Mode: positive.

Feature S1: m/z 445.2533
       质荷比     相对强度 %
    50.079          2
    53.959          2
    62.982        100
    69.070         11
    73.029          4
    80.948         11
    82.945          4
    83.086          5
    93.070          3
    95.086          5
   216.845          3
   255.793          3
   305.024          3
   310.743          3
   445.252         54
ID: Fragments with one fitting formula: 83.086 C6H11+, 69.070 C5H9+. Elutes at 5.5 min.

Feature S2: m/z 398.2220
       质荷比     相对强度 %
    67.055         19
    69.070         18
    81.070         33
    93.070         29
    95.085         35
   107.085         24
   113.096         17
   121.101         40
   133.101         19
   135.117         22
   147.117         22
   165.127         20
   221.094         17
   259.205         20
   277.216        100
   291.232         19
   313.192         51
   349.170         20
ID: Fragments with one fitting formula: 147.117 C11H15+, 135.117 C10H15+, 133.101 C10H13+, 121.101 C9H13+, 107.085 C8H11+, 95.085 C7H11+, 93.070 C7H9+, 81.070 C6H9+, 69.070 C5H9+, 67.055 C5H7+. Elutes at 5.3 min.

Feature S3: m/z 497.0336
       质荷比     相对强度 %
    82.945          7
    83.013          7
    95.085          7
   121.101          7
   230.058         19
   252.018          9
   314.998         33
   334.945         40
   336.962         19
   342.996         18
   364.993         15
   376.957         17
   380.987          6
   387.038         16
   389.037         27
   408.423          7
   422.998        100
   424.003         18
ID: Neutral losses: C5H8O4 to 364.993. Fragments with one fitting formula: 121.101 C9H13+, 95.085 C7H11+, 83.013 C4H3O2+. Elutes at 4.8 min.

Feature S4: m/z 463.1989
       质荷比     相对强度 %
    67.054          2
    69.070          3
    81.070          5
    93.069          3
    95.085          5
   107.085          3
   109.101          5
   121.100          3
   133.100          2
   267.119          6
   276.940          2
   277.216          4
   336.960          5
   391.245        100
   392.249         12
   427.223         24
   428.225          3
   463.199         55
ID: Neutral losses: HCl to 427.223. Fragments with one fitting formula: 109.101 C8H13+, 81.070 C6H9+. Elutes at 4.5 min.

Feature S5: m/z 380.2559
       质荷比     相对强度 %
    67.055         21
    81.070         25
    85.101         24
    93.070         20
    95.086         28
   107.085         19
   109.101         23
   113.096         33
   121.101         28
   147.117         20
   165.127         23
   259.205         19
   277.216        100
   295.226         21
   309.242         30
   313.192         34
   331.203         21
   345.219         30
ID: Neutral losses: H2O + NH3 to 345.219. Ranked ion formulas (unconfirmed): C18H39NO5P+ 0.65. Top candidate: [M+H]+ of C18H38NO5P. If C18H39NO5P+: main product ions: 345.219 C18H34O4P+, 331.203 C17H32O4P+, 313.192 C17H30O3P+, 277.216 C18H29O2+, 165.127 C11H17O+, 147.117 C11H15+, 121.101 C9H13+, 113.096 C7H13O+, 109.101 C8H13+, 107.085 C8H11+, 95.086 C7H11+, 93.070 C7H9+, 85.101 C6H13+, 81.070 C6H9+, 67.055 C5H7+. Elutes at 4.7 min.

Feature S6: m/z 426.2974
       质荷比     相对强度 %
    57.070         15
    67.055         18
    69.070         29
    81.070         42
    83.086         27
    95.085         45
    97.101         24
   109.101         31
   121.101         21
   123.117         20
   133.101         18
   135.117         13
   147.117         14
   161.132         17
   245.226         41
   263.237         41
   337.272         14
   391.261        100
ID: Best ion formula, uncertain: C20H45NO6P+. This ion alone may not settle the call. (p = 0.59). Elutes at 4.6 min.
Peak formulas, by exact mass: 57.070: C4H9+; 67.055: C5H7+; 69.070: C5H9+; 81.070: C6H9+; 83.086: C6H11+; 95.085: C7H11+; 97.101: C7H13+; 109.101: C8H13+; 121.101: C9H13+; 123.117: C9H15+; 133.101: C10H13+; 135.117: C10H15+; 147.117: C11H15+; 161.132: C12H17+; 245.226: C18H29+ (C2H16NO6P lost); 263.237: C18H31O+ (C2H14NO5P lost); 391.261: C20H40O5P+ (H2O + NH3 lost)

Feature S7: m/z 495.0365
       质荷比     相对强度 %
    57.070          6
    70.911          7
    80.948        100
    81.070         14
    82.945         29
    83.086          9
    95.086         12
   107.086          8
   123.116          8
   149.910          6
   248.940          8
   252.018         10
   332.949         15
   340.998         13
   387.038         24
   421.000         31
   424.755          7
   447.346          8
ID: Fragments with one fitting formula: 107.086 C8H11+, 95.086 C7H11+, 83.086 C6H11+, 81.070 C6H9+, 57.070 C4H9+. Elutes at 4.8 min.

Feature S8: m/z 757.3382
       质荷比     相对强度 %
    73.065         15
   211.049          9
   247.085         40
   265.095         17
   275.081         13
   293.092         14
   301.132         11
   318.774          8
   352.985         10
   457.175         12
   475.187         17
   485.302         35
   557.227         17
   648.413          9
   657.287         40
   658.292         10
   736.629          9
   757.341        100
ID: Best ion formula, uncertain: C35H58KO15+. This ion alone may not settle the call. Elutes at 5.3 min.

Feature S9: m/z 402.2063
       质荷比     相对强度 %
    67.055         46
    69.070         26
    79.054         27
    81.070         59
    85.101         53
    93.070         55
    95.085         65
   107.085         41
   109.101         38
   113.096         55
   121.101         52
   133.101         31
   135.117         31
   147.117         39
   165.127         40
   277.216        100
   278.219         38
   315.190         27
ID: Fragments with one fitting formula: 147.117 C11H15+, 135.117 C10H15+, 133.101 C10H13+, 121.101 C9H13+, 109.101 C8H13+, 107.085 C8H11+, 95.085 C7H11+, 93.070 C7H9+, 85.101 C6H13+, 81.070 C6H9+, 79.054 C6H7+, 69.070 C5H9+, 67.055 C5H7+. Elutes at 4.6 min.

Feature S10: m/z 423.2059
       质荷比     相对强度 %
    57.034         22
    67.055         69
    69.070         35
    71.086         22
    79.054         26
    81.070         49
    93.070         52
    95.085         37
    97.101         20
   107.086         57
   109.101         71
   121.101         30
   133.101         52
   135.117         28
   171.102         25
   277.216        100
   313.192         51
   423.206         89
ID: Fragments with one fitting formula: 171.102 C9H15O3+, 135.117 C10H15+, 133.101 C10H13+, 121.101 C9H13+, 109.101 C8H13+, 107.086 C8H11+, 97.101 C7H13+, 95.085 C7H11+, 93.070 C7H9+, 81.070 C6H9+, 79.054 C6H7+, 71.086 C5H11+, 69.070 C5H9+, 67.055 C5H7+, 57.034 C3H5O+. Elutes at 4.5 min.

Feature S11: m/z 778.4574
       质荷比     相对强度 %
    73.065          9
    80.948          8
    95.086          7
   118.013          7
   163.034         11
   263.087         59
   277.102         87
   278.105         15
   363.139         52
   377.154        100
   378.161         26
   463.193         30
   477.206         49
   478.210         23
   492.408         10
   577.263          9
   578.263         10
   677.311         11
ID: Fragments with one fitting formula: 95.086 C7H11+, 73.065 C4H9O+. Elutes at 5.4 min.

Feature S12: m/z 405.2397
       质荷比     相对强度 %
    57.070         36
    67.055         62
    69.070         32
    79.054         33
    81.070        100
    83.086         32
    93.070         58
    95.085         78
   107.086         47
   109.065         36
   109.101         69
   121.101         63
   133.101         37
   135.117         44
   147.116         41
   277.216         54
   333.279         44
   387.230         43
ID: Neutral losses: H2O to 387.230. Ranked ion formulas (unconfirmed): C27H33O3+ 0.60; C25H34NaO3+ 0.09. If C27H33O3+: main product ions: 387.230 C27H31O2+, 147.116 C11H15+, 135.117 C10H15+, 133.101 C10H13+, 121.101 C9H13+, 109.101 C8H13+, 109.065 C7H9O+, 107.086 C8H11+, 95.085 C7H11+, 93.070 C7H9+, 83.086 C6H11+, 81.070 C6H9+, 79.054 C6H7+, 69.070 C5H9+, 67.055 C5H7+, 57.070 C4H9+. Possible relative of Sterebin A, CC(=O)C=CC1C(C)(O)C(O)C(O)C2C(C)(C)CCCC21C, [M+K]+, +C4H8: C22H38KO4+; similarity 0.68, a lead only. Elutes at 4.5 min.

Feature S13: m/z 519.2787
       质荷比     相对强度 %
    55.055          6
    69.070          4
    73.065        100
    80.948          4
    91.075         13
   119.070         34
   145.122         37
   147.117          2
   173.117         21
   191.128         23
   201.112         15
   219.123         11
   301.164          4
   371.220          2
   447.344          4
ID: Ranked ion formulas (unconfirmed): C25H43O11+ 0.78. If C25H43O11+: assigned ions: 219.123 C10H19O5+, 201.112 C10H17O4+, 191.128 C9H19O4+, 173.117 C9H17O3+, 145.122 C8H17O2+, 119.070 C5H11O3+, 91.075 C4H11O2+, 73.065 C4H9O+, 55.055 C4H7+. Elutes at 4.9 min.

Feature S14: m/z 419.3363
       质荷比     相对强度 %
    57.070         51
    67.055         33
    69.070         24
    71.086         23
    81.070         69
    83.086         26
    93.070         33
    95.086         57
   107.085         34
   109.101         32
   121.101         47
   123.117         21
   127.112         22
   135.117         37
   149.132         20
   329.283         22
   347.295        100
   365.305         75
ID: Neutral losses: 3 H2O to 365.305. Ranked ion formulas (unconfirmed): C23H47O6+ 0.86. Top candidate: [M+H]+ of C23H46O6. If C23H47O6+: fragments: 365.305 C23H41O3+, 347.295 C23H39O2+, 329.283 C23H37O+, 149.132 C11H17+, 135.117 C10H15+, 127.112 C8H15O+, 123.117 C9H15+, 121.101 C9H13+, 109.101 C8H13+, 107.085 C8H11+, 95.086 C7H11+, 93.070 C7H9+, 83.086 C6H11+, 81.070 C6H9+, 71.086 C5H11+, 69.070 C5H9+, 67.055 C5H7+, 57.070 C4H9+. Elutes at 5.3 min.

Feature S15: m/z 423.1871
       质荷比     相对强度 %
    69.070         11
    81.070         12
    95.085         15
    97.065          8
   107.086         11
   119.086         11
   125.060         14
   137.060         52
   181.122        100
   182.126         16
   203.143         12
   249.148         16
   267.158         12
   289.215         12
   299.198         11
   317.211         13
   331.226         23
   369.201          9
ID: Fragments with one fitting formula: 125.060 C7H9O2+, 119.086 C9H11+, 107.086 C8H11+, 97.065 C6H9O+, 95.085 C7H11+, 81.070 C6H9+, 69.070 C5H9+. Elutes at 5.2 min.

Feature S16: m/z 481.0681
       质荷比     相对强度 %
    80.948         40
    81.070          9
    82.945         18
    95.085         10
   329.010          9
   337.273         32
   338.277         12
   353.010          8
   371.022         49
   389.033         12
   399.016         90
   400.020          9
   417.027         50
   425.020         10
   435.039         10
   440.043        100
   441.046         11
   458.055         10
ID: Fragments with one fitting formula: 95.085 C7H11+, 81.070 C6H9+. Elutes at 4.8 min.

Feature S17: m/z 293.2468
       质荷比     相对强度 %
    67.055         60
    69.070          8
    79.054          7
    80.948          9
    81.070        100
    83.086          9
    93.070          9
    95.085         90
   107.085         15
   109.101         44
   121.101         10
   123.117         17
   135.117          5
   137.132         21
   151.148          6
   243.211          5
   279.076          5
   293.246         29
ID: Tentatively the lipid FA 18:3 methyl ester (C19H32O2, [M+H]+). (p = 0.54). Elutes at 5.3 min.
Peak formulas, by exact mass: 67.055: C5H7+; 69.070: C5H9+; 79.054: C6H7+; 81.070: C6H9+; 83.086: C6H11+; 93.070: C7H9+; 95.085: C7H11+ (C12H22O2 lost); 107.085: C8H11+ (C11H22O2 lost); 109.101: C8H13+ (C11H20O2 lost); 121.101: C9H13+ (C10H20O2 lost); 123.117: C9H15+ (C10H18O2 lost); 135.117: C10H15+ (C9H18O2 lost); 137.132: C10H17+ (C9H16O2 lost); 151.148: C11H19+ (C8H14O2 lost); 243.211: C18H27+ (CH6O2 lost); 293.246: C19H33O2+ precursor

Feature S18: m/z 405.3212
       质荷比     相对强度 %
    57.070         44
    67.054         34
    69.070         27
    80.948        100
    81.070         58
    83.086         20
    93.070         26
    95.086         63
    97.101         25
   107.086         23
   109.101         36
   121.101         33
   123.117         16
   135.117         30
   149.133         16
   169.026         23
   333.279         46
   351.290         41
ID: Likely formula C22H44O6 ([M+H]+, ion C22H45O6+). Class: Fatty Acyls. (p = 0.94). Elutes at 4.8 min.
Possible structures for C22H44O6 [M+H]+ (probability): 3,5,10,14,15-pentahydroxy-12,16-dimethylicosan-2-one, CCCCC(C)C(O)C(O)CC(C)CC(O)CCCCC(O)CC(O)C(C)=O 0.10; 9,10,12,13-tetrahydroxydocosanoic acid, CCCCCCCCCC(O)C(O)CC(O)C(O)CCCCCCCC(=O)O 0.06; CCCCCCCC(O)C(O)CCC(O)C(O)CCCCCCCCC(=O)O (in silico) 0.05; not listed 0.79
Peak formulas, by exact mass: 57.070: C4H9+; 67.054: C5H7+; 69.070: C5H9+; 81.070: C6H9+; 83.086: C6H11+; 93.070: C7H9+; 95.086: C7H11+; 97.101: C7H13+; 107.086: C8H11+; 109.101: C8H13+; 121.101: C9H13+; 123.117: C9H15+; 135.117: C10H15+; 149.133: C11H17+; 333.279: C22H37O2+ (H8O4 lost); 351.290: C22H39O3+ (3 H2O lost)

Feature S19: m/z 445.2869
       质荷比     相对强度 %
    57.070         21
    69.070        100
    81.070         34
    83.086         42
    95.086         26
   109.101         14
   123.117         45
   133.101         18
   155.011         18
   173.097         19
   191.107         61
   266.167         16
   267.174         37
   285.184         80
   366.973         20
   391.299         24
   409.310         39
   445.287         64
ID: Neutral losses: HCl to 409.310. Fragments with one fitting formula: 133.101 C10H13+, 123.117 C9H15+, 109.101 C8H13+, 95.086 C7H11+, 83.086 C6H11+, 81.070 C6H9+, 69.070 C5H9+, 57.070 C4H9+. Elutes at 4.7 min.

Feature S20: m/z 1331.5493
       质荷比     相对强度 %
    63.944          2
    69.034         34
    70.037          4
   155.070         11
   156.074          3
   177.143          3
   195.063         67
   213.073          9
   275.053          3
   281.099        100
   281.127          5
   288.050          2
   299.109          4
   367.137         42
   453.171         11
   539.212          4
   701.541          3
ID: Likely formula C60H92O31 ([M+Na]+, ion C60H92NaO31+). (p = 0.85). Elutes at 4.6 min.
Possible structures for C60H92O31 [M+Na]+ (probability): CC(O)CC(=O)OC(C)CC(=O)OC(C)CC(=O)OC(C)CC(=O)OC(C)CC(=O)OC(C)CC(=O)OC(C)CC(=O)OC(C)CC(=O)OC(C)CC(=O)OC(C)CC(=O)OC(C)CC(=O)OC(C)CC(=O)OC(C)CC(=O)OC(C)CC(=O)OC(C)CC(=O)O (in silico) 0.19; not listed 0.81
Peak formulas, by exact mass: 69.034: C4H5O+; 155.070: C8H11O3+; 195.063: C8H12NaO4+; 213.073: C8H14NaO5+; 281.099: C12H18NaO6+

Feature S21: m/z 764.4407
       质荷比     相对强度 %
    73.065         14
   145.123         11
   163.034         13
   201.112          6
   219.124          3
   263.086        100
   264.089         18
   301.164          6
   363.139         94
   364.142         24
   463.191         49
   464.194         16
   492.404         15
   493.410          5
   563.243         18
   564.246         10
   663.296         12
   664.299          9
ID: Fragments with one fitting formula: 145.123 C8H17O2+, 73.065 C4H9O+. Elutes at 5.3 min.

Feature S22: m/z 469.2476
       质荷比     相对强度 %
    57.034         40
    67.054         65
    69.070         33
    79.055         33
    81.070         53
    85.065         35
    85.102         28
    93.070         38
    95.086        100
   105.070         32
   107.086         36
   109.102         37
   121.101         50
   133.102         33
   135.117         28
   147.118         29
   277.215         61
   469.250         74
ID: Ranked ion formulas (unconfirmed): C28H38O4P+ 0.59; C30H33N2O3+ 0.23. Top candidate: [M+H]+ of C28H37O4P. If C28H38O4P+: assigned ions: 147.118 C11H15+, 135.117 C10H15+, 133.102 C10H13+, 121.101 C9H13+, 109.102 C8H13+, 107.086 C8H11+, 105.070 C8H9+, 95.086 C7H11+, 93.070 C7H9+, 85.102 C6H13+, 85.065 C5H9O+, 81.070 C6H9+, 79.055 C6H7+, 69.070 C5H9+, 67.054 C5H7+, 57.034 C3H5O+. Elutes at 4.5 min.

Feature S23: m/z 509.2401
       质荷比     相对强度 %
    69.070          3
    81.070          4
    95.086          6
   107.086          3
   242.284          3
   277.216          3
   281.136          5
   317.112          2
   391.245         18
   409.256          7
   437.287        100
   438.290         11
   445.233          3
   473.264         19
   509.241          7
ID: Neutral losses: HCl to 473.264. Fragments with one fitting formula: 95.086 C7H11+. Elutes at 4.5 min.

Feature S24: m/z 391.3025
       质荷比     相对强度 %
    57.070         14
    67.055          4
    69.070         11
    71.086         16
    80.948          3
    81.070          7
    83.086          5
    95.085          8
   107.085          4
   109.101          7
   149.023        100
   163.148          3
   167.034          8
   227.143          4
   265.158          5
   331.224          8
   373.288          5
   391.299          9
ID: Likely formula C21H42O6 ([M+H]+, ion C21H43O6+). Elutes at 5.1 min.

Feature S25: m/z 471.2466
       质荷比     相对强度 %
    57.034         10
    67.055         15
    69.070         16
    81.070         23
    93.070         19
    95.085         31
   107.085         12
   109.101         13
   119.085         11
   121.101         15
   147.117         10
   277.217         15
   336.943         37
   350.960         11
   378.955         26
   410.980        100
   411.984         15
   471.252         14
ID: Fragments with one fitting formula: 147.117 C11H15+, 121.101 C9H13+, 119.085 C9H11+, 109.101 C8H13+, 107.085 C8H11+, 95.085 C7H11+, 93.070 C7H9+, 81.070 C6H9+, 69.070 C5H9+, 67.055 C5H7+, 57.034 C3H5O+. Elutes at 4.5 min.

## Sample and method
Source given for the study: environmental samples
MS platform: Q Exactive
Preparation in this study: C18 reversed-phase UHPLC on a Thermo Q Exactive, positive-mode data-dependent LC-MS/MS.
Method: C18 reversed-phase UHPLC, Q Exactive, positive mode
Title: EMP 500 Metabolomics
Accession: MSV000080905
